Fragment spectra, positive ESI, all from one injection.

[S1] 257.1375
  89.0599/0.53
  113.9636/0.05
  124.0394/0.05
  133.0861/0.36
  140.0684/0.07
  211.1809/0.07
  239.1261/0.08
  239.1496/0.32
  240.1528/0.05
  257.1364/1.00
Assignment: Precursor loses H2O to 239.1261. Low-mass fragments fit 89.0599 C4H9O2+. tR 87 s.

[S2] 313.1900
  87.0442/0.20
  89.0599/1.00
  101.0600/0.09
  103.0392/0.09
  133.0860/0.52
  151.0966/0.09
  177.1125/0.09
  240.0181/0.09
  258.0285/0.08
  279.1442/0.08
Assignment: Low-mass fragments fit 103.0392 C4H7O3+, 89.0599 C4H9O2+, 87.0442 C4H7O2+. tR 88 s.

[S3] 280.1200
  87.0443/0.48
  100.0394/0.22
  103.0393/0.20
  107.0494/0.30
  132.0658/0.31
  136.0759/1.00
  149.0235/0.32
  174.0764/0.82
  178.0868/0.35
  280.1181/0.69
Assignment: Ion C14H18NO5+, likely [M+H]+ of C14H17NO5; structure open. tR 88 s.
Peak formulas, by exact mass: 280.1181 = C14H18NO5+ (precursor); 178.0868 = C10H12NO2+; 174.0764 = C7H12NO4+; 149.0235 = C8H5O3+; 136.0759 = C8H10NO+; 132.0658 = C5H10NO3+; 107.0494 = C7H7O+; 103.0393 = C4H7O3+; 100.0394 = C4H6NO2+; 87.0443 = C4H7O2+

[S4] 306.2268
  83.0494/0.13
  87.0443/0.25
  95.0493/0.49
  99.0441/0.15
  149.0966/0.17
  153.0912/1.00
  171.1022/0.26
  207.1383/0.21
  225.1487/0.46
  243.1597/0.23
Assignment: Tentative composition C15H32NO5+. tR 88 s.
Peak formulas, by exact mass: 243.1597 = C13H23O4+ loss of C2H9NO; 225.1487 = C13H21O3+ loss of C2H11NO2; 207.1383 = C13H19O2+ loss of C2H13NO3; 153.0912 = C9H13O2+; 149.0966 = C10H13O+; 99.0441 = C5H7O2+; 95.0493 = C6H7O+; 87.0443 = C4H7O2+; 83.0494 = C5H7O+

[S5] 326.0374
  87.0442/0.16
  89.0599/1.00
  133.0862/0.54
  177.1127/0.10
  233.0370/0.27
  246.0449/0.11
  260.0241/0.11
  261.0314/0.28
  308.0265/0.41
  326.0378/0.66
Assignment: Composition C11H12N5O3S2+; not identified further. tR 89 s.

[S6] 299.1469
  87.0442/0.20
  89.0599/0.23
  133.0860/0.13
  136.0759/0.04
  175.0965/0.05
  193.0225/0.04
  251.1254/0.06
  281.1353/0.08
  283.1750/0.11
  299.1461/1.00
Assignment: Ion C13H24NaO6+, likely [M+Na]+ of C13H24O6; structure open. A better scan would help confirm this. tR 89 s.
Peak formulas, by exact mass: 299.1461 = C13H24NaO6+ (precursor); 281.1353 = C13H22NaO5+ loss of H2O; 251.1254 = C12H20NaO4+ loss of CH4O2; 175.0965 = C8H15O4+; 133.0860 = C6H13O3+; 89.0599 = C4H9O2+; 87.0442 = C4H7O2+

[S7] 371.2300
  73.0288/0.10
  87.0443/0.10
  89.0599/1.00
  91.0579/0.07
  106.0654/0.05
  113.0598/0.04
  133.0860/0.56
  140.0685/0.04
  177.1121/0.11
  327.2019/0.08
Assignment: [M+H]+ of C16H34O9, probably Octaethylene glycol, OCCOCCOCCOCCOCCOCCOCCOCCO. Class: Organooxygen compounds. tR 90 s.
Structure candidates for C16H34O9 [M+H]+, most likely first: Octaethylene glycol, OCCOCCOCCOCCOCCOCCOCCOCCO (0.89); not listed (0.11)
Peak formulas, by exact mass: 327.2019 = C14H31O8+ loss of C2H4O; 177.1121 = C8H17O4+ (*CCOCCOCCOCCO); 133.0860 = C6H13O3+ (*CCOCCOCCO); 113.0598 = C6H9O2+; 89.0599 = C4H9O2+ (*CCOCCO); 87.0443 = C4H7O2+; 73.0288 = C3H5O2+

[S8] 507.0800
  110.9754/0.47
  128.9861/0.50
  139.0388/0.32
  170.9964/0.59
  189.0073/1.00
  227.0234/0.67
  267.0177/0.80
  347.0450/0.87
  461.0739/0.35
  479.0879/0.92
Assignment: Likely metal adduct ion. tR 91 s.

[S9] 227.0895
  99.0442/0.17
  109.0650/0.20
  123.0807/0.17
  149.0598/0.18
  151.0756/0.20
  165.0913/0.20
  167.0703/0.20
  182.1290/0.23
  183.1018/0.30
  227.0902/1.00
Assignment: Tentative composition C9H16NaO5+. This ion alone may not settle the call. tR 92 s.
Peak formulas, by exact mass: 227.0902 = C9H16NaO5+ (precursor); 167.0703 = C9H11O3+ loss of H5NaO2; 151.0756 = C9H11O2+ loss of H5NaO3; 149.0598 = C9H9O2+ loss of H7NaO3; 123.0807 = C8H11O+; 109.0650 = C7H9O+; 99.0442 = C5H7O2+

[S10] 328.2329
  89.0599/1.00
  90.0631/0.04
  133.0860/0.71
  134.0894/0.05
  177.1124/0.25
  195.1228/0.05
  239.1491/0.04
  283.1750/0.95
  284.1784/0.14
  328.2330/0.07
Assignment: Tentatively CCOCCOCCOCCOCCOCCOCCO (C14H30O7, [M+NH4]+). Class: Organooxygen compounds. tR 92 s.
Structure candidates for C14H30O7 [M+NH4]+, most likely first: CCOCCOCCOCCOCCOCCOCCO (0.63); not listed (0.37)
Peak formulas, by exact mass: 328.2330 = C14H34NO7+ (precursor); 283.1750 = C12H27O7+ loss of C2H7N; 239.1491 = C10H23O6+ loss of C4H11NO; 195.1228 = C8H19O5+; 177.1124 = C8H17O4+; 133.0860 = C6H13O3+; 89.0599 = C4H9O2+

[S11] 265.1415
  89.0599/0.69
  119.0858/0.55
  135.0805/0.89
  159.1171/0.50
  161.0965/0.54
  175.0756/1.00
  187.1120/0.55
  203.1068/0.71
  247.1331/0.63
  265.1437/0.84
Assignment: Ion C15H21O4+, likely [M+H]+ of C15H20O4; structure open. A better scan would help confirm this. tR 92 s.
Peak formulas, by exact mass: 265.1437 = C15H21O4+ (precursor); 247.1331 = C15H19O3+ loss of H2O; 203.1068 = C13H15O2+ loss of C2H6O2; 187.1120 = C13H15O+ loss of C2H6O3; 175.0756 = C11H11O2+ loss of C4H10O2; 161.0965 = C11H13O+; 159.1171 = C12H15+; 135.0805 = C9H11O+; 119.0858 = C9H11+

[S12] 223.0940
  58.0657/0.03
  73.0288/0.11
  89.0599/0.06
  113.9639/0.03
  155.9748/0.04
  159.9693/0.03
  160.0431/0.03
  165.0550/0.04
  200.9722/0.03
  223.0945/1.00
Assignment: Tentative composition C10H16NaO4+. tR 96 s.

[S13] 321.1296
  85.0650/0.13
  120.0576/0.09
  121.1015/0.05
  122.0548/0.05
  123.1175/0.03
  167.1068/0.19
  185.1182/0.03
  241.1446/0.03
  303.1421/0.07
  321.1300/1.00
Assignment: Formula candidates: C12H21N2O8+ (76% of fragment height). Low-mass fragments fit 123.1175 C9H15+, 121.1015 C9H13+. tR 96 s.

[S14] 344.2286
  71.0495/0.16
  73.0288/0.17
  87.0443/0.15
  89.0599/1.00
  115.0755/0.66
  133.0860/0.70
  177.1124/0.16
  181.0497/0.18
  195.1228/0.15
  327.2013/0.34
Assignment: [M+NH4]+ of C14H30O8, probably heptaethylene glycol, OCCOCCOCCOCCOCCOCCOCCO. Class: Organooxygen compounds. tR 97 s.
Structure candidates for C14H30O8 [M+NH4]+, most likely first: heptaethylene glycol, OCCOCCOCCOCCOCCOCCOCCO (0.88); not listed (0.12)
Peak formulas, by exact mass: 327.2013 = C14H31O8+ loss of NH3; 195.1228 = C8H19O5+ (*OCCOCCOCCOCCO); 177.1124 = C8H17O4+ (*CCOCCOCCOCCO); 133.0860 = C6H13O3+ (*CCOCCOCCO); 115.0755 = C6H11O2+; 89.0599 = C4H9O2+ (*CCOCCO); 87.0443 = C4H7O2+; 73.0288 = C3H5O2+; 71.0495 = C4H7O+

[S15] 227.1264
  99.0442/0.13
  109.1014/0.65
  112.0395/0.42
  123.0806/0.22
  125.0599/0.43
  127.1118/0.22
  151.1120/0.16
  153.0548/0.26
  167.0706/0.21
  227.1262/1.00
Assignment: Composition C12H19O4+; not identified further. A better scan would help confirm this. tR 98 s.
Peak formulas, by exact mass: 227.1262 = C12H19O4+ (precursor); 167.0706 = C9H11O3+ loss of C3H8O; 153.0548 = C8H9O3+ loss of C4H10O; 151.1120 = C10H15O+ loss of C2H4O3; 127.1118 = C8H15O+; 125.0599 = C7H9O2+; 123.0806 = C8H11O+; 109.1014 = C8H13+; 99.0442 = C5H7O2+

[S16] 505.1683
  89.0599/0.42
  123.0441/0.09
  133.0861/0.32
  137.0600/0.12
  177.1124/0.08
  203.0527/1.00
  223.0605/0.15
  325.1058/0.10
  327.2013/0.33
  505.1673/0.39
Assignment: Likely Hovetrichoside A, COc1cc(C(CO)C(OC2OC(CO)C(O)C(O)C2O)c2ccc(O)c(OC)c2)ccc1O or a close isomer (C23H30O11, [M+Na]+). Class: Stilbenes. tR 98 s.
Structure candidates for C23H30O11 [M+Na]+, most likely first: Hovetrichoside A, COc1cc(C(CO)C(OC2OC(CO)C(O)C(O)C2O)c2ccc(O)c(OC)c2)ccc1O (0.24); not listed (0.76)
Peak formulas, by exact mass: 505.1673 = C23H30NaO11+ (precursor); 325.1058 = C17H18NaO5+; 223.0605 = C11H11O5+; 203.0527 = C6H12NaO6+; 177.1124 = C8H17O4+; 137.0600 = C8H9O2+; 133.0861 = C6H13O3+; 123.0441 = C7H7O2+; 89.0599 = C4H9O2+

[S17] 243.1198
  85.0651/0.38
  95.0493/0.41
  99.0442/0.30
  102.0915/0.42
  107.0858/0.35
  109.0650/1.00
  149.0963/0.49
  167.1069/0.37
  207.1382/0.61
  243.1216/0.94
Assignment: Low-mass fragments fit 107.0858 C8H11+. tR 99 s.

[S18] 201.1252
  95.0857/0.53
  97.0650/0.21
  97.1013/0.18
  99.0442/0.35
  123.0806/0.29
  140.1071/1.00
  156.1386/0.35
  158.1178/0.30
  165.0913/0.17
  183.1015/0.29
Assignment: Low-mass fragments fit 97.1013 C7H13+, 95.0857 C7H11+. tR 99 s.

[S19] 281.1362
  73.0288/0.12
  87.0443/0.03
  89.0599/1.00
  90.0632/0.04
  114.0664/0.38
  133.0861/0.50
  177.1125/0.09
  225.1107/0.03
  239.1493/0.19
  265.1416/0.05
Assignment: Low-mass fragments fit 89.0599 C4H9O2+, 73.0288 C3H5O2+. tR 101 s.

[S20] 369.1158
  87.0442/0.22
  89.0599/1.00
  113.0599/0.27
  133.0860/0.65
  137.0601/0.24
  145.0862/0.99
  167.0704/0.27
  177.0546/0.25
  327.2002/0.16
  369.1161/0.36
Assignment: Tentative composition C15H22NaO9+. A better scan would help confirm this. tR 101 s.
Peak formulas, by exact mass: 369.1161 = C15H22NaO9+ (precursor); 177.0546 = C10H9O3+; 167.0704 = C9H11O3+; 145.0862 = C7H13O3+; 137.0601 = C8H9O2+; 133.0860 = C6H13O3+; 113.0599 = C6H9O2+; 89.0599 = C4H9O2+; 87.0442 = C4H7O2+

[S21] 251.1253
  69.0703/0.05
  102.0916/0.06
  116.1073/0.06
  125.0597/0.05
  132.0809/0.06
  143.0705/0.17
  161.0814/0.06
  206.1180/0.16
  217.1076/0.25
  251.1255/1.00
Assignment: Tentative composition C12H20NaO4+. tR 101 s.

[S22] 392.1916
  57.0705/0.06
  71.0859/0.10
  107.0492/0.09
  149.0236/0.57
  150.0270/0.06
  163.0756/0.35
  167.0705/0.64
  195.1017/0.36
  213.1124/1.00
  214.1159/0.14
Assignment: Tentatively Dihydrosyringin, COc1cc(CCCO)cc(OC)c1OC1OC(CO)C(O)C(O)C1O or a related isomer (C17H26O9, [M+NH4]+). Class: Organooxygen compounds. tR 102 s.
Structure candidates for C17H26O9 [M+NH4]+, most likely first: Dihydrosyringin, COc1cc(CCCO)cc(OC)c1OC1OC(CO)C(O)C(O)C1O (0.62); not listed (0.38)
Peak formulas, by exact mass: 213.1124 = C11H17O4+; 195.1017 = C11H15O3+; 167.0705 = C9H11O3+; 163.0756 = C10H11O2+; 149.0236 = C8H5O3+; 107.0492 = C7H7O+; 71.0859 = C5H11+; 57.0705 = C4H9+

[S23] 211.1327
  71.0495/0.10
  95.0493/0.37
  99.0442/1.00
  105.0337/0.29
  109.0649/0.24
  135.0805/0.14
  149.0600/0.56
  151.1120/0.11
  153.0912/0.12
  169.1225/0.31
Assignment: Ion C12H19O3+, likely [M+H]+ of C12H18O3; structure open. tR 102 s.
Peak formulas, by exact mass: 169.1225 = C10H17O2+ loss of C2H2O; 153.0912 = C9H13O2+ loss of C3H6O; 151.1120 = C10H15O+ loss of C2H4O2; 149.0600 = C9H9O2+ loss of C3H10O; 135.0805 = C9H11O+ loss of C3H8O2; 109.0649 = C7H9O+; 105.0337 = C7H5O+; 99.0442 = C5H7O2+; 95.0493 = C6H7O+; 71.0495 = C4H7O+

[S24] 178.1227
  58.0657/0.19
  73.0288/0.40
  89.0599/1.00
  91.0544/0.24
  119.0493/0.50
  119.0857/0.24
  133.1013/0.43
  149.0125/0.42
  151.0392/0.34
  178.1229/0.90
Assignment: Ion C11H16NO+, likely [M+H]+ of C11H15NO; structure open. Some main peaks are unassigned, so the spectrum may be mixed. tR 102 s.

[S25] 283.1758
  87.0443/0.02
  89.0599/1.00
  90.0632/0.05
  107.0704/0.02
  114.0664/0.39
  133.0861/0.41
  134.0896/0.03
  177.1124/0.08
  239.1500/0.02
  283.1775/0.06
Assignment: [M+H]+ of C12H26O7, probably Hexaethylene glycol, OCCOCCOCCOCCOCCOCCO. Class: Organooxygen compounds. tR 103 s.
Structure candidates for C12H26O7 [M+H]+, most likely first: Hexaethylene glycol, OCCOCCOCCOCCOCCOCCO (0.81); not listed (0.19)
Peak formulas, by exact mass: 283.1775 = C12H27O7+ (precursor); 177.1124 = C8H17O4+ (*CCOCCOCCOCCO); 133.0861 = C6H13O3+ (*CCOCCOCCO); 89.0599 = C4H9O2+ (*CCOCCO)

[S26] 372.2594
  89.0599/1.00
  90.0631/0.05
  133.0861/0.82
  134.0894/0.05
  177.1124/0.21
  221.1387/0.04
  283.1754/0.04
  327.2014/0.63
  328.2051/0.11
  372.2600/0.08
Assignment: Ion C16H38NO8+, likely [M+NH4]+ of C16H34O8; structure open. tR 103 s.
Structure candidates for C16H34O8 [M+NH4]+, most likely first: CCOCCOCCOCCOCCOCCOCCOCCO (0.30); CCC(O)COCCOCCOCCOCCOCCOCCO (0.05); not listed (0.65)
Peak formulas, by exact mass: 372.2600 = C16H38NO8+ (precursor); 327.2014 = C14H31O8+ loss of C2H7N; 283.1754 = C12H27O7+ loss of C4H11NO; 177.1124 = C8H17O4+; 133.0861 = C6H13O3+; 89.0599 = C4H9O2+

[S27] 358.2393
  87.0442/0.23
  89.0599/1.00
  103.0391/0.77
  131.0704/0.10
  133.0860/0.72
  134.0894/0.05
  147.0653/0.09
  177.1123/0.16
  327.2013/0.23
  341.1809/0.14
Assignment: Low-mass fragments fit 103.0391 C4H7O3+, 89.0599 C4H9O2+, 87.0442 C4H7O2+. tR 103 s.

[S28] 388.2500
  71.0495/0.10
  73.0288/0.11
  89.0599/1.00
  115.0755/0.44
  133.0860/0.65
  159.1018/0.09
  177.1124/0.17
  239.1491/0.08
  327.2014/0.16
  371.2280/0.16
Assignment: Formula candidates: C20H38NO4S+ (79% of fragment height). Low-mass fragments fit 89.0599 C4H9O2+, 73.0288 C3H5O2+. tR 105 s.

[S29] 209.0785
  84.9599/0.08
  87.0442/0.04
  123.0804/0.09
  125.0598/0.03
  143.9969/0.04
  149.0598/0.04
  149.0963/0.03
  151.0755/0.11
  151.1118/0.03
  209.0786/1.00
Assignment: Ion C9H14NaO4+, likely [M+Na]+ of C9H14O4; structure open. This ion alone may not settle the call. tR 106 s.
Peak formulas, by exact mass: 209.0786 = C9H14NaO4+ (precursor); 151.0755 = C9H11O2+ loss of H3NaO2; 149.0598 = C9H9O2+ loss of H5NaO2; 125.0598 = C7H9O2+ loss of C2H5NaO2; 123.0804 = C8H11O+ loss of CH3NaO3; 87.0442 = C4H7O2+

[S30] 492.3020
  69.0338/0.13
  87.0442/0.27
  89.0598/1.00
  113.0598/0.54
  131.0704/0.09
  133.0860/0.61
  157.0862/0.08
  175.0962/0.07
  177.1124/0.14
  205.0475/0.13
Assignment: Tentative composition C20H46NO12+. This ion alone may not settle the call. tR 107 s.
Peak formulas, by exact mass: 177.1124 = C8H17O4+; 175.0962 = C8H15O4+; 157.0862 = C8H13O3+; 133.0860 = C6H13O3+; 131.0704 = C6H11O3+; 113.0598 = C6H9O2+; 89.0598 = C4H9O2+; 87.0442 = C4H7O2+; 69.0338 = C4H5O+

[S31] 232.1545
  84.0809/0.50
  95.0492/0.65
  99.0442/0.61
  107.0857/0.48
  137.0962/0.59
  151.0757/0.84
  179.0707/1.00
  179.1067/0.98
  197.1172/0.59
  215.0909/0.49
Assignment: Composition C11H22NO4+; not identified further. tR 107 s.
Peak formulas, by exact mass: 197.1172 = C11H17O3+ loss of H2O + NH3; 179.1067 = C11H15O2+ loss of 2 H2O + NH3; 151.0757 = C9H11O2+ loss of C2H11NO2; 137.0962 = C9H13O+ loss of C2H9NO3; 107.0857 = C8H11+; 99.0442 = C5H7O2+; 95.0492 = C6H7O+

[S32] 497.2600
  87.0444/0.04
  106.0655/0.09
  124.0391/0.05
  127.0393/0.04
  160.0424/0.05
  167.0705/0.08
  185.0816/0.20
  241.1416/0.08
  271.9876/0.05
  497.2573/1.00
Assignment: Low-mass fragments fit 106.0655 C7H8N+, 87.0444 C4H7O2+. tR 107 s.

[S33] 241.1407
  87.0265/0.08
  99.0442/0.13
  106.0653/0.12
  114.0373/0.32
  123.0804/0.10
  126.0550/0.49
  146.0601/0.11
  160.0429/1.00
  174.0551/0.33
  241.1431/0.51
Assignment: Tentative composition C11H22NaO4+. This ion alone may not settle the call. Some main peaks are unassigned, so the spectrum may be mixed. tR 108 s.

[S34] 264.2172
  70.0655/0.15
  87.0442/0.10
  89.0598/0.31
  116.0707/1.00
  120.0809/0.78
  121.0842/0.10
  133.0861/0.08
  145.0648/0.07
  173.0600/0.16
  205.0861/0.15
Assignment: Tentative composition C13H30NO4+. A better scan would help confirm this. tR 108 s.
Peak formulas, by exact mass: 133.0861 = C6H13O3+; 89.0598 = C4H9O2+; 87.0442 = C4H7O2+

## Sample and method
Source: Homo sapiens
MS platform: Q Exactive
Extract: ethanol-water (9:1)
Method: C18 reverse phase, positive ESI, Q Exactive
Material: feces
Time: day 2
Repository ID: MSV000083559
